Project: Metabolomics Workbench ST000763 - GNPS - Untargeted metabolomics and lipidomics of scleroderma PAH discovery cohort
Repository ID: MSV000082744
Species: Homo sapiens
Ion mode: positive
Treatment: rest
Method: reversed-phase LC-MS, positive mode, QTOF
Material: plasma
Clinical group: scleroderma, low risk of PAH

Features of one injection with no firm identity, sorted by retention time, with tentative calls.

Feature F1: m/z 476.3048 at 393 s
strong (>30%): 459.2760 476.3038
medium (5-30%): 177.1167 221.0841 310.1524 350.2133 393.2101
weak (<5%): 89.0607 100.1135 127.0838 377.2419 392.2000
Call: Losses from the precursor: NH3 to 459.2760. Fragments with one fitting formula: 89.0607 C4H9O2+.

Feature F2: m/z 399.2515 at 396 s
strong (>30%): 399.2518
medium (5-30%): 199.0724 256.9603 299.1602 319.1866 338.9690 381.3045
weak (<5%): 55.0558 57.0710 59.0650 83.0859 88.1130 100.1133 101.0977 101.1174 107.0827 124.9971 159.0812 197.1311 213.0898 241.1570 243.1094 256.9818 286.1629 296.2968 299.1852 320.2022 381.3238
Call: Tri(butoxyethyl)phosphate, CCCCOCCOP(=O)(OCCOCCCC)OCCOCCCC or a close isomer (C18H39O7P, [M+H]+).

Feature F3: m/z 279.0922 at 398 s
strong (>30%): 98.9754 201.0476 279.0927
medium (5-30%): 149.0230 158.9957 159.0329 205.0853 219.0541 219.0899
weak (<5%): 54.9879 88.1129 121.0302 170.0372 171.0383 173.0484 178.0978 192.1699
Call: Reads as metal adduct ion.
